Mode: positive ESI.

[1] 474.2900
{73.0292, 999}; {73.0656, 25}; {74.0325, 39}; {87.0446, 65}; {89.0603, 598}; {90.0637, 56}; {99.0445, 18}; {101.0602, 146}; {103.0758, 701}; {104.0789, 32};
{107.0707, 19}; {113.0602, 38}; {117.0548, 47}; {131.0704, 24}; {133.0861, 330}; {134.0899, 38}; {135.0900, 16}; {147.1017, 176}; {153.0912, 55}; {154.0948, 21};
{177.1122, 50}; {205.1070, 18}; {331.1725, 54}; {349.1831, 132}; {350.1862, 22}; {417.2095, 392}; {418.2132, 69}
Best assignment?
Small ions: 103.0758 C5H11O2+, 101.0602 C5H9O2+, 89.0603 C4H9O2+, 87.0446 C4H7O2+, 73.0292 C3H5O2+. Possible markers: 89.0603 (polyethylene glycol unit). RT 9.8 min.

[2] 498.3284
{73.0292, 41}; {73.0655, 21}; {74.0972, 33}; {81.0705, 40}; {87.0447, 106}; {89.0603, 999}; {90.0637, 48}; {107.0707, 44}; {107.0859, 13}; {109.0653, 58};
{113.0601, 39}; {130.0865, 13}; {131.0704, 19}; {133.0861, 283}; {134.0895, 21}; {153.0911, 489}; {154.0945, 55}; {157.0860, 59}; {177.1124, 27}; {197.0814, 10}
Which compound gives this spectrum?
Tentative formulas, best first: C23H48NO10+ (89% of fragment height). The first would be C23H44O10 as [M+NH4]+. Assuming C23H48NO10+: fragment formulas: 157.0860 C8H13O3+, 153.0911 C9H13O2+, 109.0653 C7H9O+, 107.0707 C4H11O3+, 89.0603 C4H9O2+, 87.0447 C4H7O2+, 81.0705 C6H9+, 73.0292 C3H5O2+. RT 9.8 min.

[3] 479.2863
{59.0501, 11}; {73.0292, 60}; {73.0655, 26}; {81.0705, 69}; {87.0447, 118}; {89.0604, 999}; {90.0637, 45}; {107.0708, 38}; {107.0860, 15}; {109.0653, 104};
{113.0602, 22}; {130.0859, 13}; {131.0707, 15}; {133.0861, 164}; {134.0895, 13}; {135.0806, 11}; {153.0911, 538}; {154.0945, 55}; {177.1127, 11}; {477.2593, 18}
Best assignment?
Tentative formulas, best first: C23H43O10+ (84% of fragment height). The first would be C23H42O10 as [M+H]+. Assuming C23H43O10+: peaks explained: 153.0911 C9H13O2+, 109.0653 C7H9O+, 89.0604 C4H9O2+, 87.0447 C4H7O2+, 81.0705 C6H9+, 73.0292 C3H5O2+. RT 9.8 min.

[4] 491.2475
{59.0500, 31} = C3H7O+; {69.0342, 7}; {70.0661, 6}; {73.0292, 62} = C3H5O2+; {74.0971, 5}; {80.0548, 8}; {84.0815, 5}; {87.0446, 51} = C4H7O2+; {89.0603, 392} = C4H9O2+; {90.0635, 13};
{92.0362, 7}; {99.0444, 10}; {101.0602, 168} = C5H9O2+; {102.0634, 40}; {103.0396, 7}; {103.0646, 7}; {103.0757, 21} = C5H11O2+; {107.0705, 26} = C4H11O3+; {109.0655, 8}; {113.0601, 170} = C6H9O2+;
{130.0863, 9}; {131.0710, 9}; {133.0861, 148}; {141.0914, 8}; {170.0755, 7}; {177.1125, 13}; {253.9605, 6}; {295.1170, 12}; {344.9566, 6}; {419.2261, 53} = C18H36NaO9+ (C3H4O2 lost);
{420.2262, 10}; {445.4474, 7}; {447.3464, 7}; {471.9326, 7}; {489.2379, 16}; {491.2463, 999} = precursor
Annotation?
Tentatively C=CC(=O)OCCOCCOCCOCCOCCOCCOCCOCCOCCO (C21H40O11, [M+Na]+). Another ion of the same compound would help confirm this. Estimated probability 0.60. RT 9.8 min.

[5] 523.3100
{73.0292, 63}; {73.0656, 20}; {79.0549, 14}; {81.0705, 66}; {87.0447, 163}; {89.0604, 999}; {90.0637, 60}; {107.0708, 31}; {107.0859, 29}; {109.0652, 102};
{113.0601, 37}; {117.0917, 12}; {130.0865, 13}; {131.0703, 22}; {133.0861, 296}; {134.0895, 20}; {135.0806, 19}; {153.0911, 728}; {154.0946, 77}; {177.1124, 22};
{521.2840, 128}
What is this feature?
Small ions: 109.0652 C7H9O+, 89.0604 C4H9O2+, 87.0447 C4H7O2+, 81.0705 C6H9+, 73.0292 C3H5O2+. Possible markers: 89.0604 (polyethylene glycol unit). Tentative formulas, best first: C29H47O6S+ (81% of fragment height); C25H47O11+ (81% of fragment height). RT 9.8 min.

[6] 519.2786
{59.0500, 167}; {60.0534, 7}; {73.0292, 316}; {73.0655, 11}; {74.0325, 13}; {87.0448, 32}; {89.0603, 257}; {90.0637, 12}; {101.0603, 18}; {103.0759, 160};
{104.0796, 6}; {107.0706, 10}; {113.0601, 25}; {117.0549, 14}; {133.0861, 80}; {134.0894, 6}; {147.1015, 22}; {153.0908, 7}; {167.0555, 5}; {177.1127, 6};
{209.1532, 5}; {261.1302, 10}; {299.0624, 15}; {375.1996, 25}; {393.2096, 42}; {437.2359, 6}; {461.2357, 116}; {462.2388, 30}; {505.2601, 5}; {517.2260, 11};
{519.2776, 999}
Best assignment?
Small ions: 113.0601 C6H9O2+, 103.0759 C5H11O2+, 101.0603 C5H9O2+, 89.0603 C4H9O2+, 87.0448 C4H7O2+, 73.0292 C3H5O2+, 59.0500 C3H7O+. Possible markers: 89.0603 (polyethylene glycol unit). Tentative formulas, best first: C23H44NaO11+ (89% of fragment height); C29H43O6S+ (86% of fragment height). RT 9.9 min.

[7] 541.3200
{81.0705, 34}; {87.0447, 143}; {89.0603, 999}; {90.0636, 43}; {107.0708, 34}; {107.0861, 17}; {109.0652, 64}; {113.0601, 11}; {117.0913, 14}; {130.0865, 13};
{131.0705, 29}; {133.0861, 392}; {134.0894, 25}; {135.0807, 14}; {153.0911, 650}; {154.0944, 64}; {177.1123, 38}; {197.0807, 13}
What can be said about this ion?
Small ions: 109.0652 C7H9O+, 89.0603 C4H9O2+, 87.0447 C4H7O2+. Possible markers: 89.0603 (polyethylene glycol unit). RT 9.9 min.

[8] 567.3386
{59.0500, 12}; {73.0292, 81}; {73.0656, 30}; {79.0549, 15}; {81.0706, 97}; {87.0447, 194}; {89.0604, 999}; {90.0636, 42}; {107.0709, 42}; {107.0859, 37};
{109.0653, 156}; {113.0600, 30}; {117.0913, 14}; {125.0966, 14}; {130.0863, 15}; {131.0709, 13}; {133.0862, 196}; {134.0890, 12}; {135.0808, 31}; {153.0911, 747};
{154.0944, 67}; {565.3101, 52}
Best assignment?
Tentative formulas, best first: C27H51O12+ (86% of fragment height). The first would be C27H50O12 as [M+H]+. Assuming C27H51O12+: assigned ions: 153.0911 C9H13O2+, 109.0653 C7H9O+, 107.0709 C4H11O3+, 89.0604 C4H9O2+, 87.0447 C4H7O2+, 81.0706 C6H9+, 73.0292 C3H5O2+. RT 9.9 min.

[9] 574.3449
{55.0187, 63} = C3H3O+; {73.0292, 28}; {74.0972, 11}; {87.0448, 39}; {89.0603, 356} = C4H9O2+; {90.0638, 15}; {99.0446, 999} = C5H7O2+ (piece *CCOC(=O)C=C); {100.0479, 60}; {101.0602, 68} = C5H9O2+ (piece *CCOC(=O)C=C); {107.0706, 13};
{113.0602, 24}; {133.0861, 127}; {143.0703, 21}; {177.1124, 10}
What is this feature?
[M+NH4]+ of C25H48O13, probably C=CC(=O)OCCOCCOCCOCCOCCOCCOCCOCCOCCOCCOCCO. Estimated probability 0.73. RT 9.9 min.
Chance of each structure for C25H48O13 [M+NH4]+: C=CC(=O)OCCOCCOCCOCCOCCOCCOCCOCCOCCOCCOCCO, p=0.73; something else, p=0.27

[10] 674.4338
{73.0292, 80} = C3H5O2+; {73.0654, 33}; {74.0972, 49} = C4H12N+; {81.0705, 49} = C6H9+; {87.0447, 198} = C4H7O2+; {88.0481, 11}; {89.0603, 999} = C4H9O2+; {90.0636, 39}; {107.0706, 39}; {107.0860, 34};
{109.0651, 83} = C7H9O+; {113.0600, 51} = C6H9O2+; {117.0912, 19}; {125.0962, 19}; {130.0861, 12}; {131.0703, 27}; {133.0861, 300}; {134.0893, 17}; {135.0809, 39}; {153.0911, 671} = C9H13O2+;
{154.0945, 76}; {155.0705, 11}; {157.0860, 21}; {177.1129, 24}; {179.1064, 12}; {243.1229, 13}
Best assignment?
Best ion formula, uncertain: C31H64NO14+. Estimated probability 0.58. RT 9.9 min.

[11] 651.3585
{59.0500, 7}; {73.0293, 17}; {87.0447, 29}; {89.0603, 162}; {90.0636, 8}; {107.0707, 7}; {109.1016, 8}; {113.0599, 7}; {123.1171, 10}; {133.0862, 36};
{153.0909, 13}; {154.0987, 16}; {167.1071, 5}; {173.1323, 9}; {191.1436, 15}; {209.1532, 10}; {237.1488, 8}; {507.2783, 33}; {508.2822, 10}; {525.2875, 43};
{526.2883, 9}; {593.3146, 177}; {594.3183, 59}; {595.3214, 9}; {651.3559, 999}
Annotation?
Small ions: 173.1323 C13H17+, 123.1171 C9H15+, 89.0603 C4H9O2+, 87.0447 C4H7O2+, 73.0293 C3H5O2+. Possible markers: 89.0603 (polyethylene glycol unit). RT 9.9 min.

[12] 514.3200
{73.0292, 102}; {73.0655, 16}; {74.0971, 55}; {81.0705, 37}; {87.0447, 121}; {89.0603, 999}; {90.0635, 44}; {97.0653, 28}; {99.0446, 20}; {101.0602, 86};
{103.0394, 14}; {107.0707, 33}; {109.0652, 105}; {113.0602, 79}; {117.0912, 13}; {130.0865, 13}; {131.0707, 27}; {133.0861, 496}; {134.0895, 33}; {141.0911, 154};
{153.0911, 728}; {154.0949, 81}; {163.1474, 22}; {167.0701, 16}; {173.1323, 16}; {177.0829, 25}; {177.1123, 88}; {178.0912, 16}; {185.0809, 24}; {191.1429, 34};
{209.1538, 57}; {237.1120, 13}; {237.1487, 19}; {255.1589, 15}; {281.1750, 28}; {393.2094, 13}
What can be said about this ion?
Tentative formulas, best first: C27H48NO6S+ (90% of fragment height). The first would be C27H47NO6S as [M+H]+. Assuming C27H48NO6S+: main product ions: 209.1538 C13H21O2+, 153.0911 C9H13O2+, 141.0911 C8H13O2+, 113.0602 C6H9O2+, 109.0652 C7H9O+, 101.0602 C5H9O2+, 87.0447 C4H7O2+, 74.0971 C4H12N+, 73.0292 C3H5O2+. RT 10.0 min.

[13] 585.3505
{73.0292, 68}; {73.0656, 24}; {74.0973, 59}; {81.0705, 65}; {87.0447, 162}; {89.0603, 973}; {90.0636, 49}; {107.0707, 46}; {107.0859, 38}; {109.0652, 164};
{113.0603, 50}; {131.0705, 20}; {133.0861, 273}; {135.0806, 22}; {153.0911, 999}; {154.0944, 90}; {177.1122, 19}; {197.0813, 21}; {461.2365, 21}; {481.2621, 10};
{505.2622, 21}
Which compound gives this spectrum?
Small ions: 113.0603 C6H9O2+, 109.0652 C7H9O+, 89.0603 C4H9O2+, 87.0447 C4H7O2+, 81.0705 C6H9+, 74.0973 C4H12N+, 73.0292 C3H5O2+. Possible markers: 89.0603 (polyethylene glycol unit). Tentative formulas, best first: C28H49N4O9+ (89% of fragment height). RT 10.0 min.

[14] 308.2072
{57.0707, 22}; {59.0500, 38}; {69.0342, 19}; {71.0863, 22}; {73.0293, 46} = C3H5O2+; {74.0973, 17}; {81.0706, 66} = C6H9+; {87.0449, 22}; {89.0604, 122} = C4H9O2+; {101.0603, 16};
{113.0601, 999} = C6H9O2+ (C8H21NO4 lost); {114.0635, 61}; {133.0860, 29}; {149.0235, 345}; {150.0269, 25}; {153.0914, 22}; {177.0548, 30}; {178.9508, 72}
What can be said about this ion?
Best ion formula, uncertain: C14H30NO6+. Estimated probability 0.77. RT 10.0 min.
Chance of each structure for C14H26O6 [M+NH4]+: C=C(C)C(=O)OCCOCCOCCOCCOCC, p=0.17; something else, p=0.83

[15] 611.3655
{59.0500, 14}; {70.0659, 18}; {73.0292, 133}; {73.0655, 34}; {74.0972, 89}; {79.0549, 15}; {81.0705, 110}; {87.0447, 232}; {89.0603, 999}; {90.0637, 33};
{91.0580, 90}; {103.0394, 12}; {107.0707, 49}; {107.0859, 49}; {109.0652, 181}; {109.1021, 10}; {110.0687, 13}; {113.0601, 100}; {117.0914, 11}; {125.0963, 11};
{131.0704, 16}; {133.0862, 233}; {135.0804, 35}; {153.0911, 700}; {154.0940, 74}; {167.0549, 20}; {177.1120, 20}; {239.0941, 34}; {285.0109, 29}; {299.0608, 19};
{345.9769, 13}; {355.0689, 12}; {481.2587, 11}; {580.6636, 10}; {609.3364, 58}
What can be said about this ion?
Small ions: 113.0601 C6H9O2+, 109.0652 C7H9O+, 89.0603 C4H9O2+, 87.0447 C4H7O2+, 81.0705 C6H9+, 74.0972 C4H12N+, 73.0292 C3H5O2+. Possible markers: 89.0603 (polyethylene glycol unit). Tentative formulas, best first: C30H51N4O9+ (85% of fragment height). RT 10.0 min.

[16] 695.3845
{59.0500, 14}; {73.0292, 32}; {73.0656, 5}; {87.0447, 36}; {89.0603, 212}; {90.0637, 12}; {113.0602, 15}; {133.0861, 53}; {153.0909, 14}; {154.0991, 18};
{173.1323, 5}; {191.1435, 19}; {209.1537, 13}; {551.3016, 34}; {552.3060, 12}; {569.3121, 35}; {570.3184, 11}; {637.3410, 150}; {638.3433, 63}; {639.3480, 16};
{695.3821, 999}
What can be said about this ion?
Small ions: 113.0602 C6H9O2+, 89.0603 C4H9O2+, 87.0447 C4H7O2+, 73.0292 C3H5O2+, 59.0500 C3H7O+. Possible markers: 89.0603 (polyethylene glycol unit). RT 10.0 min.

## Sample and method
Organism: Theonella swinhoei
Mass spectrometer: Q Exactive
Strain: yellow chemotype
Project: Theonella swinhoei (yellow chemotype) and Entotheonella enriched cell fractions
